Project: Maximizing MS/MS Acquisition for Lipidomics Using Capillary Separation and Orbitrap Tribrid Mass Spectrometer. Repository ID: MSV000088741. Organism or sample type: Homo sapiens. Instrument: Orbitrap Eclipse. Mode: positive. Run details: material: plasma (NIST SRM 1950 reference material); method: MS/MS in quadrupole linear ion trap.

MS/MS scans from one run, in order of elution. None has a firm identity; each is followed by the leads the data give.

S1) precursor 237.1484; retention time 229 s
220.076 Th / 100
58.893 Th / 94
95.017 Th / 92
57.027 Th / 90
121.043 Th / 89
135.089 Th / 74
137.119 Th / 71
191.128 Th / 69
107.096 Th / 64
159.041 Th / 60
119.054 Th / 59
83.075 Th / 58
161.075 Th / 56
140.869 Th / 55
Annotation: Best ion formula, uncertain: C14H21O3+. Some main peaks are unassigned, so the spectrum may be mixed.

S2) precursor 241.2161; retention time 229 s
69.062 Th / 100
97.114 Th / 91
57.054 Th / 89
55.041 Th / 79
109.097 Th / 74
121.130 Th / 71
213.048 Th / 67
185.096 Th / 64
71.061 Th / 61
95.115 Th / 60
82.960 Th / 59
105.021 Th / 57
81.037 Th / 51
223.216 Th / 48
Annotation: Best ion formula, uncertain: C15H29O2+. Some main peaks are unassigned, so the spectrum may be mixed.

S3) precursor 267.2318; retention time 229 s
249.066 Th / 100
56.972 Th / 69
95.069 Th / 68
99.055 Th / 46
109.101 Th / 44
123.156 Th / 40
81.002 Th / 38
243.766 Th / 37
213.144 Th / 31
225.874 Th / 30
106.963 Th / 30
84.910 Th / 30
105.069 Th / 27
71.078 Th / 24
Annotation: Likely formula C17H30O2 ([M+H]+, ion C17H31O2+). Some main peaks are unassigned, so the spectrum may be mixed.

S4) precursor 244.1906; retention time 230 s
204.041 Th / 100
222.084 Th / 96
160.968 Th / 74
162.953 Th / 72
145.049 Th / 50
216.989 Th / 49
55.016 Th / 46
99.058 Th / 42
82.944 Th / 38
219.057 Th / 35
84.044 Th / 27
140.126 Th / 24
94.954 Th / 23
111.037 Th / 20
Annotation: Best ion formula, uncertain: C13H26NO3+. Some main peaks are unassigned, so the spectrum may be mixed.

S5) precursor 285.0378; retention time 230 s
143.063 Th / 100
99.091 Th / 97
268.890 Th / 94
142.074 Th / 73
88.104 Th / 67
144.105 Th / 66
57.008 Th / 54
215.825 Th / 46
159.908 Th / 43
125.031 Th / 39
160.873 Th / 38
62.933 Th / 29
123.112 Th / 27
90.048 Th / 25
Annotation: Unknown.

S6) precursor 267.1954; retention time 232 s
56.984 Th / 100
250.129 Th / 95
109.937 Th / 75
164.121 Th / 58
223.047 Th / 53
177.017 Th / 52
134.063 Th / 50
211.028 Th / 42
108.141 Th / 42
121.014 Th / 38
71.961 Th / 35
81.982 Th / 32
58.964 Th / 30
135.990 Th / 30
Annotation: Best ion formula, uncertain: C16H27O3+. Some main peaks are unassigned, so the spectrum may be mixed.

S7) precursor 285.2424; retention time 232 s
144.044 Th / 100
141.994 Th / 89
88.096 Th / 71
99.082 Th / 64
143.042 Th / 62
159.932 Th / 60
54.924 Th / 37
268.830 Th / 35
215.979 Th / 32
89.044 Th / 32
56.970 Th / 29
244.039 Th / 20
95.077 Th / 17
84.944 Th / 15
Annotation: Best ion formula, uncertain: C17H33O3+. Some main peaks are unassigned, so the spectrum may be mixed.

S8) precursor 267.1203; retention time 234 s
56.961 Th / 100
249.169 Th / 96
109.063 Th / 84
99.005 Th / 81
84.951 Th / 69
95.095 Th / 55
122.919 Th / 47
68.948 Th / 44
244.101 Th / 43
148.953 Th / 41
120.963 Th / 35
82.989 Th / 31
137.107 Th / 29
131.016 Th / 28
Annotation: No confident match or formula.

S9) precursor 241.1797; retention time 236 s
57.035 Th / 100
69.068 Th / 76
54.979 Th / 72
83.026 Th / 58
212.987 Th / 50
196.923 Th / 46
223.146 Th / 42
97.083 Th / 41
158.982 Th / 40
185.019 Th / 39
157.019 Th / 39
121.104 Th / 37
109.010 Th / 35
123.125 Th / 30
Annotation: No confident match or formula.

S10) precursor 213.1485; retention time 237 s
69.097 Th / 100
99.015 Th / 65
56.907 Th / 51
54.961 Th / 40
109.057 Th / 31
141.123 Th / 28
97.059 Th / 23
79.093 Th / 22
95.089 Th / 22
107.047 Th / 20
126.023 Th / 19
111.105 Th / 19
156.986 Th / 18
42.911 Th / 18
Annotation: Best ion formula, uncertain: C12H21O3+. This ion alone may not settle the call. Some main peaks are unassigned, so the spectrum may be mixed.

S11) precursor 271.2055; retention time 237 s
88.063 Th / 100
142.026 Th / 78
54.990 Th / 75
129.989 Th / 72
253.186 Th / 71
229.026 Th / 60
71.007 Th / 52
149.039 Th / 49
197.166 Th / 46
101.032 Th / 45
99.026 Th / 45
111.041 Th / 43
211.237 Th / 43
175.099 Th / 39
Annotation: Not annotated.

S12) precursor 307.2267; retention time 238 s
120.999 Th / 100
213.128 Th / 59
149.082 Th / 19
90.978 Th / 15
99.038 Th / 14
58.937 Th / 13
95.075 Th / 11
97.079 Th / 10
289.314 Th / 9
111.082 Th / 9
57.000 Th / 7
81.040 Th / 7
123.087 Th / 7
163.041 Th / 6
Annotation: Not annotated.

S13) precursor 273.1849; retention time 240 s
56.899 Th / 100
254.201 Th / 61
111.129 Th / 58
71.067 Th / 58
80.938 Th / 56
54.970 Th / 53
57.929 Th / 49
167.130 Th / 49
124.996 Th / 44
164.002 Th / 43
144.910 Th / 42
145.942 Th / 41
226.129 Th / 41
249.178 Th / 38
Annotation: Best ion formula, uncertain: C18H25O2+. This ion alone may not settle the call. Some main peaks are unassigned, so the spectrum may be mixed.

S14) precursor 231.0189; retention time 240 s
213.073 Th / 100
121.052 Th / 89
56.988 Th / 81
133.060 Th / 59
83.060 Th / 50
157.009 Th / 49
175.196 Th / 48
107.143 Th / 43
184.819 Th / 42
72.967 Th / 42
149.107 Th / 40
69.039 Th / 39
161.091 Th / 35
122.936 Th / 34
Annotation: Unassigned.

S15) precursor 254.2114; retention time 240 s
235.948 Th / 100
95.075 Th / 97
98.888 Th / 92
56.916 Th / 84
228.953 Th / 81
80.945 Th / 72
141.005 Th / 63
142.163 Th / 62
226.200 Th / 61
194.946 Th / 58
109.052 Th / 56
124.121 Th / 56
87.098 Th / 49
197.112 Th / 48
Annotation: Best ion formula, uncertain: C15H28NO2+.

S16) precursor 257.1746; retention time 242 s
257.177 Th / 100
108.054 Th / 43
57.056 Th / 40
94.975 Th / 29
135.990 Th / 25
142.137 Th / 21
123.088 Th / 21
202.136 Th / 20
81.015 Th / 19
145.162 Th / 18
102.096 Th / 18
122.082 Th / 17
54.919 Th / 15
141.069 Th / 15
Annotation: Unknown.

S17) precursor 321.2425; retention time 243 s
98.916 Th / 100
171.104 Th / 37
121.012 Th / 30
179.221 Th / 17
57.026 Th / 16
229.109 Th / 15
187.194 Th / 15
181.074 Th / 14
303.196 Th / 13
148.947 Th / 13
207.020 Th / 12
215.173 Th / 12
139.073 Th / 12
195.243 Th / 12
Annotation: Best ion formula, uncertain: C20H33O3+. Some main peaks are unassigned, so the spectrum may be mixed.

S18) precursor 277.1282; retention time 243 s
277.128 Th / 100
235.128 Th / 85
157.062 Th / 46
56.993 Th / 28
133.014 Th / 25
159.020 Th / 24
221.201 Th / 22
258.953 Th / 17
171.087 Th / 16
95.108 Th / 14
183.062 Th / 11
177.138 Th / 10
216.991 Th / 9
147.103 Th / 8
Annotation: No annotation.

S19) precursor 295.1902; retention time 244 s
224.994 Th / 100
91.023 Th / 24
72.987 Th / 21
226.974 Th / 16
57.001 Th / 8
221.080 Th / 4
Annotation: Reads as siloxane background ion. This scan alone may not settle the call. (p = 0.93)

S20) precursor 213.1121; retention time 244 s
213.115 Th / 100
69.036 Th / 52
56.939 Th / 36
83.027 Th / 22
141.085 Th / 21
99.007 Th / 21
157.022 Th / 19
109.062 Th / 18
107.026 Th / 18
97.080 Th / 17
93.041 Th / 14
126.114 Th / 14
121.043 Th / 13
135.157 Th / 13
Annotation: No confident match or formula.

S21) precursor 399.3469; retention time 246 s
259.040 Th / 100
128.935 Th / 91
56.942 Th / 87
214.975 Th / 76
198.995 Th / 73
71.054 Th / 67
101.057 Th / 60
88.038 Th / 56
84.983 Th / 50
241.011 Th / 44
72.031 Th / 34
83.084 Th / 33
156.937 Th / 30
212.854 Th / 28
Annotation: Best ion formula, uncertain: C24H47O4+. Some main peaks are unassigned, so the spectrum may be mixed.

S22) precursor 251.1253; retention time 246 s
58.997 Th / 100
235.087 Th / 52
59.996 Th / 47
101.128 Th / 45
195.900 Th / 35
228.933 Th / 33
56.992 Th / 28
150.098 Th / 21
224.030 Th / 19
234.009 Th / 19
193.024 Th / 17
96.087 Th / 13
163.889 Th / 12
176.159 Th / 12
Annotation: Best ion formula, uncertain: C12H20NaO4+. This ion alone may not settle the call. Some main peaks are unassigned, so the spectrum may be mixed.

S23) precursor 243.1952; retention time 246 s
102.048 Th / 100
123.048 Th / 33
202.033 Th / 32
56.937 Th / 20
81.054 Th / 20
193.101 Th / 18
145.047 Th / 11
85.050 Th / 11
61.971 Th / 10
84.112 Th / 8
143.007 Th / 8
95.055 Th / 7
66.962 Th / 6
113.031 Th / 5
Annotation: Best ion formula, uncertain: C14H27O3+. This ion alone may not settle the call. Some main peaks are unassigned, so the spectrum may be mixed.

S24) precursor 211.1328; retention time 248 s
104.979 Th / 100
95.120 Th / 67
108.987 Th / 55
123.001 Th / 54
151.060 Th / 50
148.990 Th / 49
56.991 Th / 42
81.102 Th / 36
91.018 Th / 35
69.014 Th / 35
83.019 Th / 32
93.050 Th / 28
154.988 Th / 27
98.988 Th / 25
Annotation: Best ion formula, uncertain: C12H19O3+. Some main peaks are unassigned, so the spectrum may be mixed.

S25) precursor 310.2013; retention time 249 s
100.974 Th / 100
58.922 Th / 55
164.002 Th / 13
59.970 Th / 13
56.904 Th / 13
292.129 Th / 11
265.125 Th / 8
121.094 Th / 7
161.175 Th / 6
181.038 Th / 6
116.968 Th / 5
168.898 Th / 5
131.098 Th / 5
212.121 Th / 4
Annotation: Best ion formula, uncertain: C17H28NO4+. Some main peaks are unassigned, so the spectrum may be mixed.

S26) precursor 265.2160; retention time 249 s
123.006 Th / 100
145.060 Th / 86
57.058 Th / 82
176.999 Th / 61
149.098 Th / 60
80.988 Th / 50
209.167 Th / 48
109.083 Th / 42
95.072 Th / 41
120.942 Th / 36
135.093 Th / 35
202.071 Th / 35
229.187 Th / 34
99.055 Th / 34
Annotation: Unknown.

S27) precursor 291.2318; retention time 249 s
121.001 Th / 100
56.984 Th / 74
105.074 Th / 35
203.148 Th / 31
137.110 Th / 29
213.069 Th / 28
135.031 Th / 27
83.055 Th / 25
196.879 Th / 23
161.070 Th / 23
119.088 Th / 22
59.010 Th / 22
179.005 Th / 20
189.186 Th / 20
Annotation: Best ion formula, uncertain: C19H31O2+. Some main peaks are unassigned, so the spectrum may be mixed.

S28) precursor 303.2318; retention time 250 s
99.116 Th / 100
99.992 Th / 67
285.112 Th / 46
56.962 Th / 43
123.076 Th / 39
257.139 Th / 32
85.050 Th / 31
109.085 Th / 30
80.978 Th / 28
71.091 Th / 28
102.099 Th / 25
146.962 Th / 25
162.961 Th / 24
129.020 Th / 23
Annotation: The ion is C20H31O2+. Some main peaks are unassigned, so the spectrum may be mixed.

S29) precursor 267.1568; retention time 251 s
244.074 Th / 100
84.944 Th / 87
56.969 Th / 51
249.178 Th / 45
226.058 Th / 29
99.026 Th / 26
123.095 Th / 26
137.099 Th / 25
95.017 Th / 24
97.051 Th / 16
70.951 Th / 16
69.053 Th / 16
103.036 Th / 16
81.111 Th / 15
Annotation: Not annotated.
